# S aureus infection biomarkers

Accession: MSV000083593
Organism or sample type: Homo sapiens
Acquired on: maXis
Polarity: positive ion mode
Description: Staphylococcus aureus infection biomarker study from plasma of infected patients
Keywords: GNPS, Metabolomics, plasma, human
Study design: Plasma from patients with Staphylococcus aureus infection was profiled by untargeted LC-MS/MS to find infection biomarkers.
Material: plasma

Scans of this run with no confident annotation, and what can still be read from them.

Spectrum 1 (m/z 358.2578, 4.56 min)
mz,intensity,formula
137.133,999,C10H17+
358.255,898,C19H36NO5+ (precursor)
95.084,894,C7H11+
155.142,633,C10H19O+
81.072,187,
275.073,156,
144.103,141,C7H14NO2+
219.018,127,
138.135,107,
299.190,90,
156.144,74,
145.106,67,
79.055,62,C6H7+
96.091,56,
85.027,53,C4H5O2+
145.048,48,C6H9O4+
182.991,47,
201.008,44,
257.064,43,
97.103,43,C7H13+
161.129,36,
179.145,34,
Interpretation: Likely formula C19H35NO5 ([M+H]+, ion C19H36NO5+). Estimated probability 0.76.

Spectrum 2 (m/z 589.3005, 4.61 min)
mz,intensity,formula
464.217,999,
466.234,742,
465.222,467,
297.122,402,C17H17N2O3+
299.137,278,
467.235,127,
589.301,106,C33H41N4O6+ (precursor)
298.125,72,
300.142,65,
346.194,64,
463.209,64,C28H31O6+
406.214,61,
404.193,60,
462.209,59,C31H28NO3+
392.197,56,
348.206,55,C22H26N3O+
344.177,51,
331.164,41,
421.235,41,
285.126,40,
391.179,33,
126.091,31,
Interpretation: Likely formula C33H40N4O6 ([M+H]+, ion C33H41N4O6+). Estimated probability 0.76.
Structure candidates for C33H40N4O6 [M+H]+, most likely first: 44% CCC1=C(C)C(C=c2[nH]c(=Cc3[nH]c(CC4NC(=O)C(C)=C4CC)c(C)c3CCC(=O)O)c(CCC(=O)O)c2C)=NC1=O; 56% something else

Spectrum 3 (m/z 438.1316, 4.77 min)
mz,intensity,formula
200.037,999,C8H10NO3S+
160.042,870,C6H10NO2S+
406.104,593,C18H20N3O6S+ (CH4O lost)
143.043,561,C5H7N2O3+
104.049,497,C7H6N+
111.019,394,C4H3N2O2+
114.036,358,C5H8NS+
229.061,317,
300.060,224,C14H10N3O5+
172.040,205,
374.079,190,C17H16N3O5S+ (C2H8O2 lost)
175.050,180,C9H7N2O2+
254.055,150,C13H8N3O3+
232.062,148,
215.044,145,C11H7N2O3+
275.069,142,
158.044,139,C6H8NO4+
218.047,134,C8H12NO4S+
407.110,119,
129.030,113,C4H5N2O3+
243.042,109,
231.076,105,C12H11N2O3+
Interpretation: Likely formula C19H23N3O7S ([M+H]+, ion C19H24N3O7S+). Estimated probability 0.88.

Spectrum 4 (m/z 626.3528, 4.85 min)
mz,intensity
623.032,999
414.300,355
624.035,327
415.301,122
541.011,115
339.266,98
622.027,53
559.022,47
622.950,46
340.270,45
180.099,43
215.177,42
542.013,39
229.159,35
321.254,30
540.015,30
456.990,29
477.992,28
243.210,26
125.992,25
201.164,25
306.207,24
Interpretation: Likely formula C32H51NO11 ([M+H]+, ion C32H52NO11+). Much of the strong signal is not assigned to this ion.

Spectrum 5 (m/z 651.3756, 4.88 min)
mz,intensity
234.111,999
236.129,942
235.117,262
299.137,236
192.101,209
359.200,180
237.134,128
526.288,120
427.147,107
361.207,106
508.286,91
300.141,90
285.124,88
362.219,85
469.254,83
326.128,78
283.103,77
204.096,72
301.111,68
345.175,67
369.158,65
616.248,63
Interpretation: Ion formula probably C33H56NaO11+. This scan alone may not settle the call.

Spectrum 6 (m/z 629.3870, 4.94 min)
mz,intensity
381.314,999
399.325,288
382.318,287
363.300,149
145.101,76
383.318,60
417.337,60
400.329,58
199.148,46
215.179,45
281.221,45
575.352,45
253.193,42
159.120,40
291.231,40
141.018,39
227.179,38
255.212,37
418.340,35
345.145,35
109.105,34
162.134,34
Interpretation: Likely formula C33H56O11 ([M+H]+, ion C33H57O11+). Much of the strong signal is not assigned to this ion.

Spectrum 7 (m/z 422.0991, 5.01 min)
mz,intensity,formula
286.026,999,C15H9ClNO3+
288.023,253,
258.031,231,C14H9ClNO2+
287.029,158,
318.052,131,C16H13ClNO4+
260.029,65,C10H11ClNO5+
259.033,45,
320.049,36,
289.025,26,
Interpretation: [M+H]+ of C20H20ClNO7, probably O-Des[2-aminoethyl]-O-carboxymethyl dehydroamlodipine, CCOC(=O)c1c(COCC(=O)O)nc(C)c(C(=O)OC)c1-c1ccccc1Cl. Estimated probability 0.88.
Structure candidates for C20H20ClNO7 [M+H]+, most likely first: 88% O-Des[2-aminoethyl]-O-carboxymethyl dehydroamlodipine, CCOC(=O)c1c(COCC(=O)O)nc(C)c(C(=O)OC)c1-c1ccccc1Cl; 12% something else

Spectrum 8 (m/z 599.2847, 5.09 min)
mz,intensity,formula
313.154,999,C18H21N2O3+
285.123,631,C16H17N2O3+
582.260,466,C34H36N3O6+ (NH3 lost)
299.138,370,C17H19N2O3+
599.285,368,C34H39N4O6+ (precursor)
301.153,344,
267.112,212,C16H15N2O2+
314.159,208,
300.143,184,
315.167,162,
583.260,145,
282.111,135,
286.126,120,
227.116,94,C14H15N2O+
490.214,90,C31H28N3O3+
302.156,84,
564.251,67,C34H34N3O5+ (H2O + NH3 lost)
239.116,66,
241.131,60,
225.100,57,C14H13N2O+
426.202,50,
478.226,50,C28H32NO6+
Interpretation: [M+H]+ of C34H38N4O6; a weak lead is C=CC1=C(C)C(=Cc2[nH]c(Cc3[nH]c(C=C4NC(=O)C(C)=C4C=C)c(C)c3CCC(=O)O)c(CCC(=O)OC)c2C)NC1=O or something close to it. Likely class: Tetrapyrroles and derivatives. Estimated probability 0.51.
Structure candidates for C34H38N4O6 [M+H]+, most likely first: 10% C=CC1=C(C)C(=Cc2[nH]c(Cc3[nH]c(C=C4NC(=O)C(C)=C4C=C)c(C)c3CCC(=O)O)c(CCC(=O)OC)c2C)NC1=O; 4% C=CC1=C(C)C(=O)NC1=Cc1[nH]c(Cc2[nH]c(C=C3NC(=O)C(C)=C3C=C)c(C)c2CCC(=O)OC)c(CCC(=O)O)c1C; 86% something else

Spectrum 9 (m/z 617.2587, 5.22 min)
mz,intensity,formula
599.250,999,C33H35N4O7+ (H2O lost)
581.239,958,C33H33N4O6+ (2 H2O lost)
297.123,801,
313.118,709,
600.254,336,
582.245,316,
299.139,311,
285.121,156,
298.124,147,
617.260,118,C33H37N4O8+ (precursor)
314.114,78,
540.007,74,
492.246,69,C28H34N3O5+
601.252,66,
571.247,54,
315.130,49,
583.242,47,
526.212,46,C27H32N3O8+ (C6H5N lost)
553.249,46,
521.216,45,
273.122,41,C15H17N2O3+
544.226,41,C32H34NO7+ (CH3N3O lost)
Interpretation: Ion formula probably C33H37N4O8+. This scan alone may not settle the call. Estimated probability 0.71.

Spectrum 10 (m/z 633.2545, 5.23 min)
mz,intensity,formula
299.138,999,C17H19N2O3+
633.255,293,C33H37N4O9+ (precursor)
300.142,208,
427.150,132,
429.165,125,
327.133,121,
301.117,109,C16H17N2O4+
255.112,103,C15H15N2O2+
205.097,74,C11H13N2O2+
286.130,72,
326.125,51,
399.154,43,
190.086,43,C11H12NO2+
273.124,40,
285.123,39,
271.108,38,
229.098,36,
430.169,35,
283.108,34,
317.111,34,
411.152,33,
428.153,33,
Interpretation: Ion formula probably C33H37N4O9+. Estimated probability 0.66.

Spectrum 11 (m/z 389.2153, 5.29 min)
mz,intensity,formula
195.065,999,C10H11O4+
167.070,770,C9H11O3+
223.059,513,
151.074,341,C9H11O2+
193.051,206,C10H9O4+
123.079,194,C8H11O+
141.054,187,C7H9O3+
169.049,182,C8H9O4+
149.059,181,C9H9O2+
121.064,149,C8H9O+
221.048,122,
169.084,110,C9H13O3+
196.069,106,
177.055,105,C10H9O3+
147.042,103,
168.075,99,
175.040,82,C10H7O3+
179.068,82,C10H11O3+
213.078,72,
230.112,60,
241.071,56,
231.112,55,
Interpretation: Likely formula C19H32O8 ([M+H]+, ion C19H33O8+). This scan alone may not settle the call. Estimated probability 0.78.
Structure candidates for C19H32O8 [M+H]+, most likely first: 12% CC(C)(COC(=O)CCCCCCCC(=O)O)COC(=O)CCCC(=O)O (in silico); 88% something else

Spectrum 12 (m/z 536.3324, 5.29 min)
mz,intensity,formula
184.073,999,
533.328,161,
104.108,158,C5H14NO+
534.328,128,
518.324,123,C26H49NO7P+ (H2O lost)
143.074,63,
125.001,62,C2H6O4P+
343.250,43,
160.043,41,
215.084,39,
187.151,36,
333.086,35,
Interpretation: A weak lead: LPC 18:2;O, C26H50NO8P, [M+H]+. Estimated probability 0.90.

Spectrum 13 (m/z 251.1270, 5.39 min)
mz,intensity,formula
209.116,999,C12H17O3+ (C2H2O lost)
153.054,619,C8H9O3+ (C6H10O lost)
139.039,519,C7H7O3+
135.043,403,C8H7O2+
210.121,152,
154.058,61,
121.028,57,C7H5O2+
191.106,45,C12H15O2+ (C2H4O2 lost)
205.125,35,
140.041,34,
136.048,30,
147.081,20,
Interpretation: Likely formula C14H18O4 ([M+H]+, ion C14H19O4+). Estimated probability 0.79.

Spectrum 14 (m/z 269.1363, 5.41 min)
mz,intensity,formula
209.117,999,C12H17O3+ (C2H4O2 lost)
153.054,281,C8H9O3+
139.038,169,C7H7O3+
210.120,119,
135.042,83,C8H7O2+
140.044,20,
Interpretation: Tentatively CCCCCc1oc(CCC(=O)O)c(C(=O)O)c1C (C14H20O5, [M+H]+). Estimated probability 0.62.
Structure candidates for C14H20O5 [M+H]+, most likely first: 62% CCCCCc1oc(CCC(=O)O)c(C(=O)O)c1C; 38% something else

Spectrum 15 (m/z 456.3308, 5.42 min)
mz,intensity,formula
456.329,999,C25H46NO6+ (precursor)
277.213,427,C18H29O2+
135.116,211,C10H15+
85.028,199,C4H5O2+
144.104,145,
121.102,131,C9H13+
161.132,116,C12H17+
149.130,111,C11H17+
361.235,109,C22H33O4+ (C3H13NO2 lost)
379.249,107,C22H35O5+ (C3H11NO lost)
259.202,101,
175.147,79,C13H19+
241.190,68,
278.222,67,
107.086,66,C8H11+
231.213,60,
119.085,59,C9H11+
295.187,51,C17H27O4+
249.219,49,C17H29O+
179.136,48,
147.117,48,C11H15+
163.111,48,C11H15O+
Interpretation: Ion formula probably C25H46NO6+. Estimated probability 0.80.

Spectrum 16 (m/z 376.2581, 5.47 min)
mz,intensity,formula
376.259,999,C21H34N3O3+ (precursor)
302.186,437,C17H24N3O2+ (C4H10O lost)
209.128,381,C11H17N2O2+
292.200,369,C16H26N3O2+ (C5H8O lost)
293.185,209,C16H25N2O3+ (C5H9N lost)
275.174,189,C16H23N2O2+
218.128,155,C12H16N3O+
262.252,95,C18H32N+
303.189,82,
208.143,68,C11H18N3O+
210.131,55,
126.054,46,C6H8NO2+
276.176,40,
210.111,38,C11H16NO3+
219.113,37,C12H15N2O2+
358.248,31,C21H32N3O2+ (H2O lost)
294.186,30,
191.119,27,C11H15N2O+
125.071,25,C6H9N2O+
274.190,20,C16H24N3O+
260.154,15,
343.222,15,
Interpretation: [M+H]+ of C21H33N3O3, probably CC(C)(C)C(=O)Nc1cc(NC(=O)C(C)(C)C)cc(NC(=O)C(C)(C)C)c1. Estimated probability 0.70.
Structure candidates for C21H33N3O3 [M+H]+, most likely first: 70% CC(C)(C)C(=O)Nc1cc(NC(=O)C(C)(C)C)cc(NC(=O)C(C)(C)C)c1; 30% something else

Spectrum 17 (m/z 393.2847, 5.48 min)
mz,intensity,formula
376.258,999,C21H34N3O3+ (NH3 lost)
377.262,244,
302.186,143,
292.202,133,C16H26N3O2+
293.185,114,C16H25N2O3+
209.127,81,C11H17N2O2+
275.173,38,
378.262,35,
219.112,28,
218.127,22,
358.244,21,
Interpretation: Tentatively CC(C)(C)C(=O)Nc1cc(NC(=O)C(C)(C)C)cc(NC(=O)C(C)(C)C)c1 (C21H33N3O3, [M+NH4]+). Estimated probability 0.67.
Structure candidates for C21H33N3O3 [M+NH4]+, most likely first: 67% CC(C)(C)C(=O)Nc1cc(NC(=O)C(C)(C)C)cc(NC(=O)C(C)(C)C)c1; 5% N-[3,5-bis(2-methylbutanoylamino)phenyl]-2-methylbutanamide, CCC(C)C(=O)Nc1cc(NC(=O)C(C)CC)cc(NC(=O)C(C)CC)c1; 28% something else

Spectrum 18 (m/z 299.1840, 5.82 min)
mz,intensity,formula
141.054,999,C7H9O3+
113.060,422,C6H9O2+
169.051,324,
95.049,251,C6H7O+
97.065,170,C6H9O+
189.045,104,
188.048,101,
125.024,87,C6H5O3+
154.920,62,
160.062,61,
139.038,61,C7H7O3+
190.962,60,
100.994,57,
159.025,57,
199.035,56,
123.043,56,C7H7O2+
170.057,53,
284.294,53,
142.057,50,
95.087,48,C7H11+
167.006,48,
97.035,47,
Interpretation: Ion formula probably C16H27O5+. Estimated probability 0.65.
Structure candidates for C16H26O5 [M+H]+, most likely first: 5% CC(C)COC(=O)C(C)C(=C=O)C(C)C(=O)OCC(C)C; 5% dibutyl 7-oxabicyclo[4.1.0]heptane-1,6-dicarboxylate, CCCCOC(=O)C12CCCCC1(C(=O)OCCCC)O2; 4% dibutyl 2,4-dimethyl-3-(oxomethylidene)pentanedioate, CCCCOC(=O)C(C)C(=C=O)C(C)C(=O)OCCCC; 4% dibutyl 7-oxabicyclo[2.2.1]heptane-2,3-dicarboxylate, CCCCOC(=O)C1C2CCC(O2)C1C(=O)OCCCC; 82% something else

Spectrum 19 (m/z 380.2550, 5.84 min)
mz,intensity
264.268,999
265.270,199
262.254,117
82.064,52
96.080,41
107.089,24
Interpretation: The ion is C18H39NO5P+. This scan alone may not settle the call.

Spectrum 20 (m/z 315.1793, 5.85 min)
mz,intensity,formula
125.023,999,C6H5O3+
167.033,310,C8H7O4+
139.039,103,C7H7O3+
126.025,86,
111.044,84,C6H7O2+
97.028,72,C5H5O2+
168.036,35,
157.050,31,
Interpretation: Ion formula probably C16H27O6+. Estimated probability 0.59.

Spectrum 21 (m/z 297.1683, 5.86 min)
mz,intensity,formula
125.024,999,C6H5O3+
167.034,280,C8H7O4+
126.023,158,
111.043,121,C6H7O2+
97.028,105,C5H5O2+
215.022,76,
212.117,47,
Interpretation: Likely formula C16H24O5 ([M+H]+, ion C16H25O5+). Estimated probability 0.83.

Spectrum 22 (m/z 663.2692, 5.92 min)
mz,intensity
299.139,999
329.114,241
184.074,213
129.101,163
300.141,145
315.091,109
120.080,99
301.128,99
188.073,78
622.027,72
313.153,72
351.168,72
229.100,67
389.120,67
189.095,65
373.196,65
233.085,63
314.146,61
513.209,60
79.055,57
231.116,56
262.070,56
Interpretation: Small ions: 79.055 C6H7+. Formula: undetermined. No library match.
